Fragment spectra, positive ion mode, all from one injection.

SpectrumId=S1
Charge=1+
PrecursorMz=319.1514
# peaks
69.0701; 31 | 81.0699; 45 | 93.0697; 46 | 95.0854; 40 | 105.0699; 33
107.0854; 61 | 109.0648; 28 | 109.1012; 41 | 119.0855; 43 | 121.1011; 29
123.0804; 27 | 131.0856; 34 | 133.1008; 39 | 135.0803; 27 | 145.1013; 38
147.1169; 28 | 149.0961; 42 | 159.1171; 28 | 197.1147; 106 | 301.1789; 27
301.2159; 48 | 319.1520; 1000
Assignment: Best ion formula, uncertain: C16H24NaO5+. Eluted at 4.8 min.
Annotated peaks: 319.1520 = C16H24NaO5+ (precursor) | 197.1147 = C9H18NaO3+ | 159.1171 = C12H15+ | 149.0961 = C10H13O+ | 147.1169 = C11H15+ | 145.1013 = C11H13+ | 135.0803 = C9H11O+ | 133.1008 = C10H13+ | 131.0856 = C10H11+ | 123.0804 = C8H11O+ | 121.1011 = C9H13+ | 119.0855 = C9H11+ | 109.1012 = C8H13+ | 109.0648 = C7H9O+ | 107.0854 = C8H11+ | 105.0699 = C8H9+ | 95.0854 = C7H11+ | 93.0697 = C7H9+ | 81.0699 = C6H9+ | 69.0701 = C5H9+

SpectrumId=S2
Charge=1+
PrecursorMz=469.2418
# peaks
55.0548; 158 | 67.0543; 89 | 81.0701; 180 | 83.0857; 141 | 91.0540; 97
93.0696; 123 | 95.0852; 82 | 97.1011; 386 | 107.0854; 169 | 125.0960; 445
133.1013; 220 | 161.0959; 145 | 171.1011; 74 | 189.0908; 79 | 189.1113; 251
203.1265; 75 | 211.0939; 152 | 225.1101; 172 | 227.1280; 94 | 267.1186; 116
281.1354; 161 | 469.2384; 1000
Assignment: Best ion formula, uncertain: C22H38NaO9+. Eluted at 4.8 min.
Annotated peaks: 469.2384 = C22H38NaO9+ (precursor) | 281.1354 = C13H22NaO5+ | 227.1280 = C12H19O4+ | 225.1101 = C10H18NaO4+ | 211.0939 = C9H16NaO4+ | 189.1113 = C9H17O4+ | 189.0908 = C12H13O2+ | 171.1011 = C9H15O3+ | 161.0959 = C11H13O+ | 133.1013 = C10H13+ | 125.0960 = C8H13O+ | 107.0854 = C8H11+ | 97.1011 = C7H13+ | 95.0852 = C7H11+ | 93.0696 = C7H9+ | 91.0540 = C7H7+ | 83.0857 = C6H11+ | 81.0701 = C6H9+ | 67.0543 = C5H7+ | 55.0548 = C4H7+

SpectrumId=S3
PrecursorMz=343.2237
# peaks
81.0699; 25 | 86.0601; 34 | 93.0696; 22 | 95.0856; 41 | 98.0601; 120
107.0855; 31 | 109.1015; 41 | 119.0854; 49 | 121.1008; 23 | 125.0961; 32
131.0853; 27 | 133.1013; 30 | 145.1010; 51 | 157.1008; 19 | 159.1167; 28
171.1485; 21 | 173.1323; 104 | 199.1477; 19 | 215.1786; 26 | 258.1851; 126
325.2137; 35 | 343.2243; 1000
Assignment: Best ion formula, uncertain: C20H32NaO3+. This ion alone may not settle the call. Eluted at 4.9 min.
Annotated peaks: 343.2243 = C20H32NaO3+ (precursor) | 325.2137 = C20H30NaO2+ | 215.1786 = C16H23+ | 199.1477 = C15H19+ | 173.1323 = C13H17+ | 159.1167 = C12H15+ | 157.1008 = C12H13+ | 145.1010 = C11H13+ | 133.1013 = C10H13+ | 131.0853 = C10H11+ | 125.0961 = C8H13O+ | 121.1008 = C9H13+ | 119.0854 = C9H11+ | 109.1015 = C8H13+ | 107.0855 = C8H11+ | 95.0856 = C7H11+ | 93.0696 = C7H9+ | 81.0699 = C6H9+

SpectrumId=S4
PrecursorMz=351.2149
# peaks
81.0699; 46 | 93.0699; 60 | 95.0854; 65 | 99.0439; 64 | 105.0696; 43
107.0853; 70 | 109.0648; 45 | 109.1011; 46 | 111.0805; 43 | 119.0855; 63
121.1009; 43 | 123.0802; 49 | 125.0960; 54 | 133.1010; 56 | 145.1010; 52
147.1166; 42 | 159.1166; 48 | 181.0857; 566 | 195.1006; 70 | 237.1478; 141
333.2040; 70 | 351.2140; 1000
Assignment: Best ion formula, uncertain: C18H32NaO5+. This ion alone may not settle the call. Eluted at 4.9 min.
Annotated peaks: 351.2140 = C18H32NaO5+ (precursor) | 333.2040 = C18H30NaO4+ | 237.1478 = C14H21O3+ | 195.1006 = C11H15O3+ | 181.0857 = C10H13O3+ | 159.1166 = C12H15+ | 147.1166 = C11H15+ | 145.1010 = C11H13+ | 133.1010 = C10H13+ | 125.0960 = C8H13O+ | 123.0802 = C8H11O+ | 121.1009 = C9H13+ | 119.0855 = C9H11+ | 111.0805 = C7H11O+ | 109.1011 = C8H13+ | 109.0648 = C7H9O+ | 107.0853 = C8H11+ | 105.0696 = C8H9+ | 99.0439 = C5H7O2+ | 95.0854 = C7H11+ | 93.0699 = C7H9+ | 81.0699 = C6H9+

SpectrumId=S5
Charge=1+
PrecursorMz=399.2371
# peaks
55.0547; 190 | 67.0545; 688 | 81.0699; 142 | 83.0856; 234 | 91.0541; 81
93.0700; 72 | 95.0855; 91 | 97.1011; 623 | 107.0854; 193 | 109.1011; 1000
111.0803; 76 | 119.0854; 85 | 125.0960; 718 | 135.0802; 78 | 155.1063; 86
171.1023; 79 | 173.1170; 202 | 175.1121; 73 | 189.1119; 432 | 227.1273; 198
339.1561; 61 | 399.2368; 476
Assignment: C21H35O7+; most likely C21H34O7 as [M+H]+. No structure assigned. Eluted at 4.9 min.
Annotated peaks: 399.2368 = C21H35O7+ (precursor) | 227.1273 = C12H19O4+ | 189.1119 = C9H17O4+ | 175.1121 = C12H15O+ | 173.1170 = C9H17O3+ | 171.1023 = C9H15O3+ | 155.1063 = C9H15O2+ | 135.0802 = C9H11O+ | 125.0960 = C8H13O+ | 119.0854 = C9H11+ | 111.0803 = C7H11O+ | 109.1011 = C8H13+ | 107.0854 = C8H11+ | 97.1011 = C7H13+ | 95.0855 = C7H11+ | 93.0700 = C7H9+ | 91.0541 = C7H7+ | 83.0856 = C6H11+ | 81.0699 = C6H9+ | 67.0545 = C5H7+ | 55.0547 = C4H7+

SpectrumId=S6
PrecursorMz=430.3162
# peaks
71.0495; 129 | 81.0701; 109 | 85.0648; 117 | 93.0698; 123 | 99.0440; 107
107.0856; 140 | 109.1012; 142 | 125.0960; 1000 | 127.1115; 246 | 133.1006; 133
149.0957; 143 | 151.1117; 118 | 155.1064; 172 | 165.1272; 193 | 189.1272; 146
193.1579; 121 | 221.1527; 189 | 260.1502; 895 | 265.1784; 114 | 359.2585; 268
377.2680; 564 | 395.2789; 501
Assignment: C23H44NO6+; most likely C23H40O6 as [M+NH4]+. No structure assigned. Eluted at 4.9 min.
Annotated peaks: 395.2789 = C23H39O5+ | 377.2680 = C23H37O4+ | 359.2585 = C23H35O3+ | 221.1527 = C14H21O2+ | 193.1579 = C13H21O+ | 189.1272 = C13H17O+ | 165.1272 = C11H17O+ | 155.1064 = C9H15O2+ | 151.1117 = C10H15O+ | 149.0957 = C10H13O+ | 133.1006 = C10H13+ | 127.1115 = C8H15O+ | 125.0960 = C8H13O+ | 109.1012 = C8H13+ | 107.0856 = C8H11+ | 99.0440 = C5H7O2+ | 93.0698 = C7H9+ | 85.0648 = C5H9O+ | 81.0701 = C6H9+ | 71.0495 = C4H7O+

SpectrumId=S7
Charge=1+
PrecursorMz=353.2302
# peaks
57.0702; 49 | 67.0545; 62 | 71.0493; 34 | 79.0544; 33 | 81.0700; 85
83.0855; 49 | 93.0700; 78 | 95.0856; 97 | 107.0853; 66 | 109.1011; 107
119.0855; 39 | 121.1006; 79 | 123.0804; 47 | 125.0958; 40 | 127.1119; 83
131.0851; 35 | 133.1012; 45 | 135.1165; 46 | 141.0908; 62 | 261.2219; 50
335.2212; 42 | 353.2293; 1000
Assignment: C18H34NaO5+; most likely C18H34O5 as [M+Na]+. No structure assigned. Eluted at 4.9 min.
Annotated peaks: 353.2293 = C18H34NaO5+ (precursor) | 261.2219 = C18H29O+ | 141.0908 = C8H13O2+ | 135.1165 = C10H15+ | 133.1012 = C10H13+ | 131.0851 = C10H11+ | 127.1119 = C8H15O+ | 125.0958 = C8H13O+ | 123.0804 = C8H11O+ | 121.1006 = C9H13+ | 119.0855 = C9H11+ | 109.1011 = C8H13+ | 107.0853 = C8H11+ | 95.0856 = C7H11+ | 93.0700 = C7H9+ | 83.0855 = C6H11+ | 81.0700 = C6H9+ | 79.0544 = C6H7+ | 71.0493 = C4H7O+ | 67.0545 = C5H7+ | 57.0702 = C4H9+

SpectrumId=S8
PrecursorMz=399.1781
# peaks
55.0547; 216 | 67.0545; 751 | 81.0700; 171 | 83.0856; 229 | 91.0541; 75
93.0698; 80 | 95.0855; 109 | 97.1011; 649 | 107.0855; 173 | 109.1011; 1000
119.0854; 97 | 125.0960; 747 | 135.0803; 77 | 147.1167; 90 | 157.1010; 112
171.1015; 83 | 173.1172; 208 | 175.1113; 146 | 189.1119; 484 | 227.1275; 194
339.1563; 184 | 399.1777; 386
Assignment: Best ion formula, uncertain: C21H28NaO6+. This ion alone may not settle the call. Eluted at 5.0 min.
Annotated peaks: 399.1777 = C21H28NaO6+ (precursor) | 339.1563 = C19H24NaO4+ | 227.1275 = C12H19O4+ | 189.1119 = C9H17O4+ | 175.1113 = C12H15O+ | 173.1172 = C9H17O3+ | 171.1015 = C9H15O3+ | 157.1010 = C12H13+ | 147.1167 = C11H15+ | 135.0803 = C9H11O+ | 125.0960 = C8H13O+ | 119.0854 = C9H11+ | 109.1011 = C8H13+ | 107.0855 = C8H11+ | 97.1011 = C7H13+ | 95.0855 = C7H11+ | 93.0698 = C7H9+ | 91.0541 = C7H7+ | 83.0856 = C6H11+ | 81.0700 = C6H9+ | 67.0545 = C5H7+ | 55.0547 = C4H7+

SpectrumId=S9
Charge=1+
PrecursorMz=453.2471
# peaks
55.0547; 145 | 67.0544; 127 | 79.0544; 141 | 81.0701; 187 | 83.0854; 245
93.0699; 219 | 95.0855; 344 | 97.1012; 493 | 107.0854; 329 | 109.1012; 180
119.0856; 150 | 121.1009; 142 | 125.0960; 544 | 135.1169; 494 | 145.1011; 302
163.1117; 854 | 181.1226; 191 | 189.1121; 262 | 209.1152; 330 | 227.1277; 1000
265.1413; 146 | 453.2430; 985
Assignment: The ion at 227.1277 would be the monomer if this is a proton-bound dimer. Small ions: 163.1117 C11H15O+, 145.1011 C11H13+, 135.1169 C10H15+, 125.0960 C8H13O+, 121.1009 C9H13+, 119.0856 C9H11+, 109.1012 C8H13+, 107.0854 C8H11+, 97.1012 C7H13+, 95.0855 C7H11+, 93.0699 C7H9+, 83.0854 C6H11+, 81.0701 C6H9+, 79.0544 C6H7+, 67.0544 C5H7+, 55.0547 C4H7+. Tentative formulas, best first: C24H37O8+ (91% of fragment height). Eluted at 5.0 min.

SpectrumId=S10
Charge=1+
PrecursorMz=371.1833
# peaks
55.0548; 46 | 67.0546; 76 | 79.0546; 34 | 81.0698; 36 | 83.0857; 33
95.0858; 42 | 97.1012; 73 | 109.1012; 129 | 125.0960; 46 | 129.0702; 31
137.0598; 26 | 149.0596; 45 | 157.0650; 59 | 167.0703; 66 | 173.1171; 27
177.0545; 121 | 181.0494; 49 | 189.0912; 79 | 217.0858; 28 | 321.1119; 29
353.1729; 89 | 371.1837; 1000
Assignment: C20H28NaO5+; most likely C20H28O5 as [M+Na]+. No structure assigned. Eluted at 5.0 min.
Annotated peaks: 371.1837 = C20H28NaO5+ (precursor) | 353.1729 = C20H26NaO4+ | 217.0858 = C13H13O3+ | 189.0912 = C12H13O2+ | 181.0494 = C9H9O4+ | 177.0545 = C10H9O3+ | 173.1171 = C9H17O3+ | 167.0703 = C9H11O3+ | 157.0650 = C11H9O+ | 149.0596 = C9H9O2+ | 137.0598 = C8H9O2+ | 129.0702 = C10H9+ | 125.0960 = C8H13O+ | 109.1012 = C8H13+ | 97.1012 = C7H13+ | 95.0858 = C7H11+ | 83.0857 = C6H11+ | 81.0698 = C6H9+ | 79.0546 = C6H7+ | 67.0546 = C5H7+ | 55.0548 = C4H7+

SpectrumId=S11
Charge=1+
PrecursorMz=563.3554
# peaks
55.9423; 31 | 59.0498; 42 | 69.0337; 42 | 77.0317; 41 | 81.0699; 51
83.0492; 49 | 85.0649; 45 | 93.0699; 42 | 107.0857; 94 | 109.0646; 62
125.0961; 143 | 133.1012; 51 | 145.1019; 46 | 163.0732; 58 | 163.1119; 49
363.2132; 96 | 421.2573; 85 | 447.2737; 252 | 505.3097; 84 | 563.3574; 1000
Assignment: Best ion formula, uncertain: C30H52NaO8+. Eluted at 5.1 min.
Annotated peaks: 563.3574 = C30H52NaO8+ (precursor) | 363.2132 = C19H32NaO5+ | 163.1119 = C11H15O+ | 163.0732 = C8H12NaO2+ | 145.1019 = C11H13+ | 133.1012 = C10H13+ | 125.0961 = C8H13O+ | 109.0646 = C7H9O+ | 107.0857 = C8H11+ | 93.0699 = C7H9+ | 85.0649 = C5H9O+ | 83.0492 = C5H7O+ | 81.0699 = C6H9+ | 69.0337 = C4H5O+ | 59.0498 = C3H7O+

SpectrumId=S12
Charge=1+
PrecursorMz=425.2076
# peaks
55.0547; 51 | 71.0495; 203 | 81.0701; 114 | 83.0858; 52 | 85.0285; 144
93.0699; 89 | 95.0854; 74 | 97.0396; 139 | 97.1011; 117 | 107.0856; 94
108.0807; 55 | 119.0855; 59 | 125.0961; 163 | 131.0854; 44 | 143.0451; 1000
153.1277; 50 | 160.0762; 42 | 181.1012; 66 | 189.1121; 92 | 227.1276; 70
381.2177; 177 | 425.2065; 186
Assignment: Losses from the precursor: CO2 to 381.2177. Small ions: 153.1277 C10H17O+, 143.0451 C5H7N2O3+, 125.0961 C8H13O+, 119.0855 C9H11+, 108.0807 C7H10N+, 107.0856 C8H11+, 97.1011 C7H13+, 97.0396 C4H5N2O+, 95.0854 C7H11+, 93.0699 C7H9+, 85.0285 C4H5O2+, 83.0858 C6H11+, 81.0701 C6H9+, 71.0495 C4H7O+, 55.0547 C4H7+. Tentative formulas, best first: C24H29N2O5+ (100% of fragment height). Eluted at 5.1 min.

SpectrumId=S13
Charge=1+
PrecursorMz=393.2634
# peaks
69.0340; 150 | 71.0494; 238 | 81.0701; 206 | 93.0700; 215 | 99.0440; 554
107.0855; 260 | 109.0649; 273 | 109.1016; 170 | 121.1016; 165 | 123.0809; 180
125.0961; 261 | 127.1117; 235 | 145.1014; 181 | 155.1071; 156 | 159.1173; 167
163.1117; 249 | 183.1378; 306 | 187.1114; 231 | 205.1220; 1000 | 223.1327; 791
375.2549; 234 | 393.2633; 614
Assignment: The ion is C23H37O5+. A better scan would help confirm this. Eluted at 5.1 min.
Annotated peaks: 393.2633 = C23H37O5+ (precursor) | 223.1327 = C13H19O3+ | 205.1220 = C13H17O2+ | 187.1114 = C13H15O+ | 183.1378 = C11H19O2+ | 163.1117 = C11H15O+ | 159.1173 = C12H15+ | 155.1071 = C9H15O2+ | 145.1014 = C11H13+ | 127.1117 = C8H15O+ | 125.0961 = C8H13O+ | 123.0809 = C8H11O+ | 121.1016 = C9H13+ | 109.1016 = C8H13+ | 109.0649 = C7H9O+ | 107.0855 = C8H11+ | 99.0440 = C5H7O2+ | 93.0700 = C7H9+ | 81.0701 = C6H9+ | 71.0494 = C4H7O+ | 69.0340 = C4H5O+

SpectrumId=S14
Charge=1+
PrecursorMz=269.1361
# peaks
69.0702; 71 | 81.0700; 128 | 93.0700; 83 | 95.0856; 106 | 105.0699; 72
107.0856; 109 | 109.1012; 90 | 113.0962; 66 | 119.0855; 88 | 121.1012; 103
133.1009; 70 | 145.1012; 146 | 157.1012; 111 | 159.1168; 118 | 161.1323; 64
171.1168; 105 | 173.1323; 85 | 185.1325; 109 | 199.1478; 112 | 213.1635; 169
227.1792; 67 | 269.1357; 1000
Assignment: Best ion formula, uncertain: C12H22NaO5+. The call may need more than this one scan. Eluted at 5.1 min.
Annotated peaks: 269.1357 = C12H22NaO5+ (precursor) | 145.1012 = C11H13+ | 133.1009 = C10H13+ | 121.1012 = C9H13+ | 119.0855 = C9H11+ | 113.0962 = C7H13O+ | 109.1012 = C8H13+ | 107.0856 = C8H11+ | 105.0699 = C8H9+ | 95.0856 = C7H11+ | 93.0700 = C7H9+ | 81.0700 = C6H9+ | 69.0702 = C5H9+

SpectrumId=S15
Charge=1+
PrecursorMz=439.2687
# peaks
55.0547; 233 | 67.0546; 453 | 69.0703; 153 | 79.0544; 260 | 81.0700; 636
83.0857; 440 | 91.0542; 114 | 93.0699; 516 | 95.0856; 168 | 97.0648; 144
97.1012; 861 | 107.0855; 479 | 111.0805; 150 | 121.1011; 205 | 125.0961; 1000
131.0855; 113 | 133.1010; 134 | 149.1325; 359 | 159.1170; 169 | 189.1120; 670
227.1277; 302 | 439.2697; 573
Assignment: Best ion formula, uncertain: C24H39O7+. Eluted at 5.1 min.
Annotated peaks: 439.2697 = C24H39O7+ (precursor) | 227.1277 = C12H19O4+ | 189.1120 = C9H17O4+ | 159.1170 = C12H15+ | 149.1325 = C11H17+ | 133.1010 = C10H13+ | 131.0855 = C10H11+ | 125.0961 = C8H13O+ | 121.1011 = C9H13+ | 111.0805 = C7H11O+ | 107.0855 = C8H11+ | 97.1012 = C7H13+ | 97.0648 = C6H9O+ | 95.0856 = C7H11+ | 93.0699 = C7H9+ | 91.0542 = C7H7+ | 83.0857 = C6H11+ | 81.0700 = C6H9+ | 79.0544 = C6H7+ | 69.0703 = C5H9+ | 67.0546 = C5H7+ | 55.0547 = C4H7+

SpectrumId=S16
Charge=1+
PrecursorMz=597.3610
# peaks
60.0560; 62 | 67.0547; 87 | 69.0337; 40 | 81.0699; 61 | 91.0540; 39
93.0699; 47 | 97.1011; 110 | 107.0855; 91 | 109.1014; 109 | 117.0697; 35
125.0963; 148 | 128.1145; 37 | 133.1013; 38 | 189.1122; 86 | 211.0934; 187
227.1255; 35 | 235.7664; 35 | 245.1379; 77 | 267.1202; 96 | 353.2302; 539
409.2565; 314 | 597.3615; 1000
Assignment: C30H54NaO10+; most likely C30H54O10 as [M+Na]+. No structure assigned. Eluted at 5.1 min.
Annotated peaks: 597.3615 = C30H54NaO10+ (precursor) | 409.2565 = C21H38NaO6+ | 353.2302 = C18H34NaO5+ | 267.1202 = C12H20NaO5+ | 245.1379 = C12H21O5+ | 227.1255 = C10H20NaO4+ | 211.0934 = C9H16NaO4+ | 189.1122 = C9H17O4+ | 133.1013 = C10H13+ | 125.0963 = C8H13O+ | 117.0697 = C9H9+ | 109.1014 = C8H13+ | 107.0855 = C8H11+ | 97.1011 = C7H13+ | 93.0699 = C7H9+ | 91.0540 = C7H7+ | 81.0699 = C6H9+ | 69.0337 = C4H5O+ | 67.0547 = C5H7+

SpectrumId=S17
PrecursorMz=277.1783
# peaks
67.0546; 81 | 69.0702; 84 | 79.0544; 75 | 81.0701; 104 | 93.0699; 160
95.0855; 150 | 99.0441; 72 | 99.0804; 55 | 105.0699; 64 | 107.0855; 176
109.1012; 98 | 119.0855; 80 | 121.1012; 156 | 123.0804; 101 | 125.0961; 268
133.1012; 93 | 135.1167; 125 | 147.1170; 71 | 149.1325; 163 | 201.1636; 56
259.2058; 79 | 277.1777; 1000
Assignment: Small ions: 149.1325 C11H17+, 147.1170 C11H15+, 135.1167 C10H15+, 133.1012 C10H13+, 125.0961 C8H13O+, 123.0804 C8H11O+, 121.1012 C9H13+, 119.0855 C9H11+, 109.1012 C8H13+, 107.0855 C8H11+, 105.0699 C8H9+, 99.0804 C6H11O+, 99.0441 C5H7O2+, 95.0855 C7H11+, 93.0699 C7H9+, 81.0701 C6H9+, 79.0544 C6H7+, 69.0702 C5H9+, 67.0546 C5H7+. Eluted at 5.2 min.

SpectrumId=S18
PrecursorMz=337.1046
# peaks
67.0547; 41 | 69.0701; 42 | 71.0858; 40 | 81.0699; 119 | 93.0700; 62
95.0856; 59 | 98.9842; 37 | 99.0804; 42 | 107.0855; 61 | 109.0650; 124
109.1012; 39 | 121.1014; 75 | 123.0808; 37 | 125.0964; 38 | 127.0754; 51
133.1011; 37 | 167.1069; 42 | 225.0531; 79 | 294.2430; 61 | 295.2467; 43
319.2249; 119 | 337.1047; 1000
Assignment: C18H18NaO5+; most likely C18H18O5 as [M+Na]+. No structure assigned. A better scan would help confirm this. Eluted at 5.2 min.
Annotated peaks: 337.1047 = C18H18NaO5+ (precursor) | 225.0531 = C12H10NaO3+ | 167.1069 = C10H15O2+ | 133.1011 = C10H13+ | 127.0754 = C7H11O2+ | 125.0964 = C8H13O+ | 123.0808 = C8H11O+ | 121.1014 = C9H13+ | 109.1012 = C8H13+ | 109.0650 = C7H9O+ | 107.0855 = C8H11+ | 99.0804 = C6H11O+ | 95.0856 = C7H11+ | 93.0700 = C7H9+ | 81.0699 = C6H9+ | 71.0858 = C5H11+ | 69.0701 = C5H9+ | 67.0547 = C5H7+

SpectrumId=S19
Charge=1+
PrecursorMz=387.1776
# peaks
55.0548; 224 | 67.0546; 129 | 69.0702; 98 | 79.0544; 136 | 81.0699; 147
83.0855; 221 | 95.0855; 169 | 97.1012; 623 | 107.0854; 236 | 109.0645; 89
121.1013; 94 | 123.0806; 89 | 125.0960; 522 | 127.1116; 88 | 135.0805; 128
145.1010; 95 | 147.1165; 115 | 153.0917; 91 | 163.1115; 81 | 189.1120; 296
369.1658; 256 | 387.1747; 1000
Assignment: Small ions: 163.1115 C11H15O+, 147.1165 C11H15+, 145.1010 C11H13+, 135.0805 C9H11O+, 127.1116 C8H15O+, 125.0960 C8H13O+, 123.0806 C8H11O+, 121.1013 C9H13+, 109.0645 C7H9O+, 107.0854 C8H11+, 97.1012 C7H13+, 95.0855 C7H11+, 83.0855 C6H11+, 81.0699 C6H9+, 79.0544 C6H7+, 69.0702 C5H9+, 67.0546 C5H7+. Tentative formulas, best first: C20H28NaO6+ (85% of fragment height). Eluted at 5.2 min.

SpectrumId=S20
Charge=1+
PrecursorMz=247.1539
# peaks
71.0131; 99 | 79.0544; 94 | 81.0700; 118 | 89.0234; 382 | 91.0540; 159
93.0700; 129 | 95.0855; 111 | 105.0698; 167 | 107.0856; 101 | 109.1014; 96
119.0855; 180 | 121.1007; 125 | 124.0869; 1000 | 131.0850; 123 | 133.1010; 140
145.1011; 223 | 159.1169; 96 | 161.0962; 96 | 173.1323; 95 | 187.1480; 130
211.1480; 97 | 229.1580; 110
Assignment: C12H23O5+; most likely C12H22O5 as [M+H]+. No structure assigned. A better scan would help confirm this. Eluted at 5.2 min.
Annotated peaks: 161.0962 = C11H13O+ | 145.1011 = C11H13+ | 133.1010 = C10H13+ | 131.0850 = C10H11+ | 121.1007 = C9H13+ | 119.0855 = C9H11+ | 109.1014 = C8H13+ | 107.0856 = C8H11+ | 105.0698 = C8H9+ | 95.0855 = C7H11+ | 93.0700 = C7H9+ | 91.0540 = C7H7+ | 89.0234 = C3H5O3+ | 81.0700 = C6H9+ | 79.0544 = C6H7+ | 71.0131 = C3H3O2+
Chance of each structure for C12H22O5 [M+H]+: 0.21 dibutyl (s)-malate, CCCCOC(=O)CC(O)C(=O)OCCCC | 0.79 not listed

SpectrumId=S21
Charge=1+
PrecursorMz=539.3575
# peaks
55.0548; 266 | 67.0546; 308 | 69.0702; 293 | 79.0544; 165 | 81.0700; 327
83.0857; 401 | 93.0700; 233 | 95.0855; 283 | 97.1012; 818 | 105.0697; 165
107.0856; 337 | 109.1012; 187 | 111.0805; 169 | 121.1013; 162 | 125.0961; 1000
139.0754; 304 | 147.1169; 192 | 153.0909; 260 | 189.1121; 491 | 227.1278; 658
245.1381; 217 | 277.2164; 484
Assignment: Best ion formula, uncertain: C30H51O8+. A better scan would help confirm this. Eluted at 5.2 min.
Annotated peaks: 277.2164 = C18H29O2+ | 245.1381 = C12H21O5+ | 227.1278 = C12H19O4+ | 189.1121 = C9H17O4+ | 153.0909 = C9H13O2+ | 147.1169 = C11H15+ | 139.0754 = C8H11O2+ | 125.0961 = C8H13O+ | 121.1013 = C9H13+ | 111.0805 = C7H11O+ | 109.1012 = C8H13+ | 107.0856 = C8H11+ | 105.0697 = C8H9+ | 97.1012 = C7H13+ | 95.0855 = C7H11+ | 93.0700 = C7H9+ | 83.0857 = C6H11+ | 81.0700 = C6H9+ | 79.0544 = C6H7+ | 69.0702 = C5H9+ | 67.0546 = C5H7+ | 55.0548 = C4H7+

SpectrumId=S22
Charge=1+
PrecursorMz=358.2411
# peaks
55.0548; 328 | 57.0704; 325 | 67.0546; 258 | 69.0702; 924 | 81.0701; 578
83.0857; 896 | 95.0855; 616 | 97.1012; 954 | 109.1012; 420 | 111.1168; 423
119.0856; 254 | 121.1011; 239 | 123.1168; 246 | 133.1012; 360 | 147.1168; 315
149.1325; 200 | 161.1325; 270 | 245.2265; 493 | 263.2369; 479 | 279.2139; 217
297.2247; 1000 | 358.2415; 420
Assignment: Tentative formulas, best first: C19H36NO3S+ (91% of fragment height). The first would be C19H35NO3S as [M+H]+. If C19H36NO3S+: fragments: 297.2247 C18H33OS+, 279.2139 C18H31S+, 263.2369 C18H31O+, 245.2265 C18H29+, 161.1325 C12H17+, 149.1325 C11H17+, 147.1168 C11H15+, 133.1012 C10H13+, 123.1168 C9H15+, 121.1011 C9H13+, 119.0856 C9H11+, 111.1168 C8H15+, 109.1012 C8H13+, 97.1012 C7H13+, 95.0855 C7H11+, 83.0857 C6H11+, 81.0701 C6H9+, 69.0702 C5H9+, 67.0546 C5H7+, 57.0704 C4H9+, 55.0548 C4H7+. Eluted at 5.2 min.

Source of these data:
Source given for the study: environmental samples
Mass spectrometer: Q Exactive
Study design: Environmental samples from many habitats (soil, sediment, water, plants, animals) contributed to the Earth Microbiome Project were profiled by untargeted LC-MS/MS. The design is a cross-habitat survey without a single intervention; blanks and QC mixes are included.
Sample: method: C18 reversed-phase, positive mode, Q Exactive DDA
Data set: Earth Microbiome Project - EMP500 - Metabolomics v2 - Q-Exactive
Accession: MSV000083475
